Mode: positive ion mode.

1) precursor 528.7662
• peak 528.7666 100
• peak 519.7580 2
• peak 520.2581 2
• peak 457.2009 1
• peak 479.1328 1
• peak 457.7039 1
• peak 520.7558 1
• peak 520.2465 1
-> Reads as multiply charged ion. This ion alone may not settle the call. Confidence 0.90. Eluted at 5.1 min. Collision energy 10.

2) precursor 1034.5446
• peak 1034.5453 100 precursor
• peak 416.3474 1
• peak 417.3512 1 C31H45+
• peak 578.4049 1 C33H56NO7+
• peak 273.2194 1 C19H29O+
• peak 579.4095 1 C30H59O10+
• peak 771.6135 1
• peak 909.3155 1
-> Tentatively Tomatine, CC1CCC2(NC1)OC1CC3C4CCC5CC(OC6OC(CO)C(OC7OC(CO)C(O)C(OC8OCC(O)C(O)C8O)C7OC7OC(CO)C(O)C(O)C7O)C(O)C6O)CCC5(C)C4CCC3(C)C1C2C or a related isomer (C50H83NO21, [M+H]+). Class: Steroids and steroid derivatives. Confidence 0.56. Eluted at 5.1 min. Collision energy 10.
Candidates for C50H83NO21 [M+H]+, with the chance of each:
Tomatine, CC1CCC2(NC1)OC1CC3C4CCC5CC(OC6OC(CO)C(OC7OC(CO)C(O)C(OC8OCC(O)C(O)C8O)C7OC7OC(CO)C(O)C(O)C7O)C(O)C6O)CCC5(C)C4CCC3(C)C1C2C: 0.56
not listed: 0.44

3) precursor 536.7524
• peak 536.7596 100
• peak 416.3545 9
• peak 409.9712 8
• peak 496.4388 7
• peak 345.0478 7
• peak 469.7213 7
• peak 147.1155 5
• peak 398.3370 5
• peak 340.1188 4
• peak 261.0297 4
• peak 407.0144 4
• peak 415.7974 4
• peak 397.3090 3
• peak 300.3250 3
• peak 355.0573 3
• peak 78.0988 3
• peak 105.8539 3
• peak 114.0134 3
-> Reads as multiply charged ion. This ion alone may not settle the call. Confidence 0.90. Eluted at 5.1 min. Collision energy 10.

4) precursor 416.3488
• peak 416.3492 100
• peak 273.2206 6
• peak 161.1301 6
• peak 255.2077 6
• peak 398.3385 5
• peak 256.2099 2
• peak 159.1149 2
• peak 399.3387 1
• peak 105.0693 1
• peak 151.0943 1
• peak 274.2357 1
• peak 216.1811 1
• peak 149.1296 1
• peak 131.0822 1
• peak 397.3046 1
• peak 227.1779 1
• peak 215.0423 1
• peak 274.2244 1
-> Ion formula C27H46NO2+; adduct and structure open. A better scan would help confirm this. Eluted at 5.1 min. Collision energy 10.

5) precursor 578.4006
• peak 578.4007 100 precursor
• peak 560.3889 4 C33H54NO6+ (loss of H2O)
• peak 255.2081 4 C19H27+
• peak 561.3909 3
• peak 256.2106 1
• peak 161.1327 1 C12H17+
• peak 159.1150 1
-> Tentatively CC1CCC2(NC1)OC1CC3C4CCC5CC(OC6OC(CO)C(O)C(O)C6O)CCC5(C)C4CCC3(C)C1C2C or a related isomer (C33H55NO7, [M+H]+). Class: Steroids and steroid derivatives. Confidence 0.69. Eluted at 5.1 min. Collision energy 10.
Candidates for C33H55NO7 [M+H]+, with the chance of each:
CC1CCC2(NC1)OC1CC3C4CCC5CC(OC6OC(CO)C(O)C(O)C6O)CCC5(C)C4CCC3(C)C1C2C: 0.69
not listed: 0.31

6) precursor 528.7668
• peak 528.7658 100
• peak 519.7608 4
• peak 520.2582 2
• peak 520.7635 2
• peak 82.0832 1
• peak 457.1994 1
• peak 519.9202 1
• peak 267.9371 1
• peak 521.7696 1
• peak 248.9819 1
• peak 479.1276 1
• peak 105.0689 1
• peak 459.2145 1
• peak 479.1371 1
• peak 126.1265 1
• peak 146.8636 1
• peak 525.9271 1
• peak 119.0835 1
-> Reads as multiply charged ion. This ion alone may not settle the call. Confidence 0.90. Eluted at 5.1 min. Collision energy 10.

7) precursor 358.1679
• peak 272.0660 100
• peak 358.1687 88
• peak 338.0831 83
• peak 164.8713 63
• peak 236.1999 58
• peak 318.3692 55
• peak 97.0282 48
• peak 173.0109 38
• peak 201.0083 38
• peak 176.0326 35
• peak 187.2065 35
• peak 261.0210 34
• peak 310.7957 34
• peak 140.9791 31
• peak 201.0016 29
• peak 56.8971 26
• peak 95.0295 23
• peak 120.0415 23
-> Reads as multiply charged ion. This ion alone may not settle the call. Confidence 0.90. The spectrum may be mixed. Eluted at 5.1 min. Collision energy 10.

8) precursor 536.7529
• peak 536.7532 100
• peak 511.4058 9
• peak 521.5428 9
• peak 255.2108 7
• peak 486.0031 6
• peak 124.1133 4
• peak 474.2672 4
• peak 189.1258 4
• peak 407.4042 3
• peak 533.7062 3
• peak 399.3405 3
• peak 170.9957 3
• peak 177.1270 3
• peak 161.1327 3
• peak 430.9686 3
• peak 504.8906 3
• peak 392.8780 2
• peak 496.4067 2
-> Reads as multiply charged ion. This ion alone may not settle the call. Confidence 0.90. Eluted at 5.1 min. Collision energy 10.

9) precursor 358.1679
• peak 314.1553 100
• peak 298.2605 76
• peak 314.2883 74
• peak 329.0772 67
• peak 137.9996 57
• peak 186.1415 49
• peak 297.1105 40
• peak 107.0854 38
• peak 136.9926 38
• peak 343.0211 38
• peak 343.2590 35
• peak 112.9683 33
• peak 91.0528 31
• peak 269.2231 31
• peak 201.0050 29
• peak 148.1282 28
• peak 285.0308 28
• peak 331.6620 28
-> Reads as multiply charged ion. This ion alone may not settle the call. Confidence 0.90. The spectrum may be mixed. Eluted at 5.1 min. Collision energy 10.

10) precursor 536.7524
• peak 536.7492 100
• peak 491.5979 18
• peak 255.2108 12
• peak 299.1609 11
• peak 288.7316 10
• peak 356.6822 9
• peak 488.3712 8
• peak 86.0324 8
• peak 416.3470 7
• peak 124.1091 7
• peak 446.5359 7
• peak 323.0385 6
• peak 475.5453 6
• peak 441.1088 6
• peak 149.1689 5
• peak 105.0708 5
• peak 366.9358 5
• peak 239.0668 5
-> Reads as multiply charged ion. This ion alone may not settle the call. Confidence 0.90. Eluted at 5.1 min. Collision energy 10.

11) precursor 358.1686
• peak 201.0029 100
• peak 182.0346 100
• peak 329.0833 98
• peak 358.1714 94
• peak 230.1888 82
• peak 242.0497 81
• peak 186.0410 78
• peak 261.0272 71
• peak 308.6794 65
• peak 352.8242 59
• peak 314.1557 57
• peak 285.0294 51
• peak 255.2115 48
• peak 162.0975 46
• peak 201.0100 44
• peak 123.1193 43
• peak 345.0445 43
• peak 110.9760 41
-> Reads as multiply charged ion. This ion alone may not settle the call. Confidence 0.90. Eluted at 5.1 min. Collision energy 10.

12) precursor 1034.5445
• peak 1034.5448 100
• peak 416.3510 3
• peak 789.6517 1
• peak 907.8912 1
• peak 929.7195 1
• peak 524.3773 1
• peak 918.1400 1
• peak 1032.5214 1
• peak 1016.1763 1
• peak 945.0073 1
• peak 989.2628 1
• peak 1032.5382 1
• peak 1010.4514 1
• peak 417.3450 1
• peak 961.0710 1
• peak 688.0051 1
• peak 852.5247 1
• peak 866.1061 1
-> [M+H]+ of C50H83NO21; probably Tomatine, CC1CCC2(NC1)OC1CC3C4CCC5CC(OC6OC(CO)C(OC7OC(CO)C(O)C(OC8OCC(O)C(O)C8O)C7OC7OC(CO)C(O)C(O)C7O)C(O)C6O)CCC5(C)C4CCC3(C)C1C2C or a near isomer. Eluted at 5.1 min. Collision energy 10.

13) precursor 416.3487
• peak 416.3491 100 precursor
• peak 398.3383 7 C27H44NO+ (loss of H2O)
• peak 161.1297 6
• peak 255.2095 5 C19H27+
• peak 399.3430 4
• peak 147.1173 2 C11H15+
• peak 273.2226 2
• peak 273.2156 1
• peak 256.2136 1
• peak 173.1312 1 C13H17+
• peak 105.0690 1 C8H9+
• peak 81.0689 1 C6H9+
• peak 131.0824 1
• peak 135.1157 1 C10H15+
• peak 162.1350 1
• peak 91.0540 1 C7H7+
• peak 133.1035 1
• peak 160.1201 1
-> [M+H]+ of C27H45NO2; best candidate, uncertain: Tomatidine, CC1CCC2(NC1)OC1CC3C4CCC5CC(O)CCC5(C)C4CCC3(C)C1C2C. A better scan would help confirm this. Confidence 0.57. Eluted at 5.0 min. Collision energy 10.
Candidates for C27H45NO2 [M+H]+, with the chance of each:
Tomatidine, CC1CCC2(NC1)OC1CC3C4CCC5CC(O)CCC5(C)C4CCC3(C)C1C2C: 0.57
CC1CCC(C(C)C2C(O)CC3C4CCC5CC(O)CCC5(C)C4CCC32C)=NC1: 0.11
CC1=C(CCC(C)CN)OC2CC3C4CCC5CC(O)CCC5(C)C4CCC3(C)C12: 0.04
not listed: 0.28

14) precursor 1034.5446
• peak 1034.5448 100 precursor
• peak 416.3473 2
• peak 578.4023 1 C33H56NO7+
• peak 417.3489 1
• peak 770.9958 1
-> Tentatively Tomatine, CC1CCC2(NC1)OC1CC3C4CCC5CC(OC6OC(CO)C(OC7OC(CO)C(O)C(OC8OCC(O)C(O)C8O)C7OC7OC(CO)C(O)C(O)C7O)C(O)C6O)CCC5(C)C4CCC3(C)C1C2C or a related isomer (C50H83NO21, [M+H]+). Class: Steroids and steroid derivatives. Confidence 0.63. Eluted at 5.0 min. Collision energy 10.
Candidates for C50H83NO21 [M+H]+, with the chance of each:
Tomatine, CC1CCC2(NC1)OC1CC3C4CCC5CC(OC6OC(CO)C(OC7OC(CO)C(O)C(OC8OCC(O)C(O)C8O)C7OC7OC(CO)C(O)C(O)C7O)C(O)C6O)CCC5(C)C4CCC3(C)C1C2C: 0.63
CC1CCC2(NC1)OC1CC3C4CCC5CC(OC6OC(CO)C(OC7OC(CO)C(OC8OCC(O)C(O)C8O)C(O)C7OC7OC(CO)C(O)C(O)C7O)C(O)C6O)CCC5(C)C4CCC3(C)C1C2C: 0.16
CC1CCC2(NC1)OC1CC3C4CCC5CC(OC6OC(CO)C(OC7OC(CO)C(O)C(O)C7OC7OC(CO)C(O)C(O)C7O)C(OC7OCC(O)C(O)C7O)C6O)CCC5(C)C4CCC3(C)C1C2C: 0.03
CC1CCC2(NC1)OC1CC3C4CCC5CC(OC6OC(CO)C(OC7OC(CO)C(O)C(OC8OCC(O)C(O)C8O)C7O)C(O)C6OC6OC(CO)C(O)C(O)C6O)CCC5(C)C4CCC3(C)C1C2C: 0.03
not listed: 0.15

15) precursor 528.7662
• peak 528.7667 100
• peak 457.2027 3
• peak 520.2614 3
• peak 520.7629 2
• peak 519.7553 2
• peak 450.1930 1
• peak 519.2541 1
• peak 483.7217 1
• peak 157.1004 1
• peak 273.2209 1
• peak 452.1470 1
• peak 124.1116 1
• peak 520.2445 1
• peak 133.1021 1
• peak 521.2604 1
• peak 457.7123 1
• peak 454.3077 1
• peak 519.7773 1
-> Reads as multiply charged ion. This ion alone may not settle the call. Confidence 0.90. Eluted at 5.1 min. Collision energy 10.

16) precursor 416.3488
• peak 416.3495 100 precursor
• peak 398.3401 14 C27H44NO+ (loss of H2O)
• peak 273.2229 5
• peak 255.2121 4
• peak 161.1306 2
• peak 105.0698 2 C8H9+
• peak 145.1017 2 C11H13+
• peak 119.0845 1 C9H11+
• peak 399.3394 1
• peak 359.7697 1
• peak 255.2055 1
• peak 157.0988 1
• peak 125.0966 1 C8H13O+
• peak 331.8252 1
• peak 170.1094 1
• peak 155.0864 1
• peak 387.6694 1
• peak 213.1675 1
-> [M+H]+ of C27H45NO2; best candidate, uncertain: Tomatidine, CC1CCC2(NC1)OC1CC3C4CCC5CC(O)CCC5(C)C4CCC3(C)C1C2C. A better scan would help confirm this. Confidence 0.52. Eluted at 5.1 min. Collision energy 10.
Candidates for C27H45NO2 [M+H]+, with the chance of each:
Tomatidine, CC1CCC2(NC1)OC1CC3C4CCC5CC(O)CCC5(C)C4CCC3(C)C1C2C: 0.52
CC1C2C(CC3C4CCC5CC(O)CCC5(C)C4CCC32C)OC12CCCCN2C: 0.05
not listed: 0.43

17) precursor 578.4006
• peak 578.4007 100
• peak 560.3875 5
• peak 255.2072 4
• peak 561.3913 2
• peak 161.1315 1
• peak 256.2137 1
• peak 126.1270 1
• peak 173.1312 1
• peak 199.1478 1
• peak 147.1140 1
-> Best ion formula, uncertain: C33H56NO7+. A better scan would help confirm this. Eluted at 5.1 min. Collision energy 10.

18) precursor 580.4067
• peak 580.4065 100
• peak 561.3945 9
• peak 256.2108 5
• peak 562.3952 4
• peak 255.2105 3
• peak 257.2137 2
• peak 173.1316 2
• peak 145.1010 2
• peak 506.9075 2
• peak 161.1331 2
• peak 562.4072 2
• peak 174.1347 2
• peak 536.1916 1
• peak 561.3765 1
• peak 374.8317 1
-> Best ion formula, uncertain: C33H56NO7+. What was isolated is the M+2 isotope of that ion. Eluted at 5.0 min. Collision energy 10.

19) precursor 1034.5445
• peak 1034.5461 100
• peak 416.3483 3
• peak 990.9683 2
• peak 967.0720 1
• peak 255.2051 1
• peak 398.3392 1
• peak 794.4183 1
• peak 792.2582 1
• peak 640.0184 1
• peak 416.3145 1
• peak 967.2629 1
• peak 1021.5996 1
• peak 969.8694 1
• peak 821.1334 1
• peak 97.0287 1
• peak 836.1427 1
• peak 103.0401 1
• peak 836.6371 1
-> [M+H]+ of C50H83NO21: Tomatine, CC1CCC2(NC1)OC1CC3C4CCC5CC(OC6OC(CO)C(OC7OC(CO)C(O)C(OC8OCC(O)C(O)C8O)C7OC7OC(CO)C(O)C(O)C7O)C(O)C6O)CCC5(C)C4CCC3(C)C1C2C, or an isomer much like it. Eluted at 5.1 min. Collision energy 10.

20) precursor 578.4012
• peak 578.4008 100 precursor
• peak 255.2086 3 C19H27+
• peak 560.3938 2 C33H54NO6+ (loss of H2O)
• peak 561.3974 1 C33H55NO6+•
• peak 256.2095 1
• peak 161.1308 1
• peak 145.0993 1
• peak 147.1151 1
• peak 119.0847 1 C9H11+
-> Tentatively CC1CCC2(NC1)OC1CC3C4CCC5CC(OC6OC(CO)C(O)C(O)C6O)CCC5(C)C4CCC3(C)C1C2C or a related isomer (C33H55NO7, [M+H]+). Class: Steroids and steroid derivatives. Confidence 0.69. Eluted at 5.1 min. Collision energy 10.
Candidates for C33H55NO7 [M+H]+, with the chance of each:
CC1CCC2(NC1)OC1CC3C4CCC5CC(OC6OC(CO)C(O)C(O)C6O)CCC5(C)C4CCC3(C)C1C2C: 0.69
not listed: 0.31

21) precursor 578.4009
• peak 578.4013 100 precursor
• peak 560.3906 5 C33H54NO6+ (loss of H2O)
• peak 255.2083 4 C19H27+
• peak 561.3924 2
• peak 161.1311 1 C12H17+
• peak 256.2130 1
• peak 147.1153 1 C11H15+
• peak 273.2169 1
-> Tentatively CC1CCC2(NC1)OC1CC3C4CCC5CC(OC6OC(CO)C(O)C(O)C6O)CCC5(C)C4CCC3(C)C1C2C or a related isomer (C33H55NO7, [M+H]+). Class: Steroids and steroid derivatives. Confidence 0.70. Eluted at 5.0 min. Collision energy 10.
Candidates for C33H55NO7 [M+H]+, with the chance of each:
CC1CCC2(NC1)OC1CC3C4CCC5CC(OC6OC(CO)C(O)C(O)C6O)CCC5(C)C4CCC3(C)C1C2C: 0.70
not listed: 0.30

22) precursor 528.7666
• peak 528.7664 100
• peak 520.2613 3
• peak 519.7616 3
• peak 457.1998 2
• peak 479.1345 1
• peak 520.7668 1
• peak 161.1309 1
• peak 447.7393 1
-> Reads as multiply charged ion. This ion alone may not settle the call. Confidence 0.90. Eluted at 5.0 min. Collision energy 10.

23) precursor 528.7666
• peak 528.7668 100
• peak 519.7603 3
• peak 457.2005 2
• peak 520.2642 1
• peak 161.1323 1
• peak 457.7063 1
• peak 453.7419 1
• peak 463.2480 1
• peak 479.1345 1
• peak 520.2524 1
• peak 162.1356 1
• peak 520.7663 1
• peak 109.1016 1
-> Reads as multiply charged ion. This ion alone may not settle the call. Confidence 0.90. Eluted at 5.0 min. Collision energy 10.

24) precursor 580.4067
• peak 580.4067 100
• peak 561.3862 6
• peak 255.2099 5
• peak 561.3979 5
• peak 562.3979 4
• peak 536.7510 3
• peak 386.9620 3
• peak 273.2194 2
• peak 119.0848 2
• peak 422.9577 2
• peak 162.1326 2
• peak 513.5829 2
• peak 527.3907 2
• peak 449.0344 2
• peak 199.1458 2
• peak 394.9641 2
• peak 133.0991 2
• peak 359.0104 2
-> Losses from the precursor: H2O to 562.3979. No formula scored well. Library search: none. Eluted at 5.1 min. Collision energy 10.

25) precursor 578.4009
• peak 578.4012 100 precursor
• peak 560.3904 4 C33H54NO6+ (loss of H2O)
• peak 255.2089 4 C19H27+
• peak 161.1313 1 C12H17+
• peak 561.3947 1
• peak 256.2114 1
• peak 147.1160 1 C11H15+
-> Tentatively CC1CCC2(NC1)OC1CC3C4CCC5CC(OC6OC(CO)C(O)C(O)C6O)CCC5(C)C4CCC3(C)C1C2C or a related isomer (C33H55NO7, [M+H]+). Class: Steroids and steroid derivatives. Confidence 0.69. Eluted at 5.0 min. Collision energy 10.
Candidates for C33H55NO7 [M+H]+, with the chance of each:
CC1CCC2(NC1)OC1CC3C4CCC5CC(OC6OC(CO)C(O)C(O)C6O)CCC5(C)C4CCC3(C)C1C2C: 0.69
not listed: 0.31

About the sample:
Mass spectrometer: Waters SYNAPT G2-S
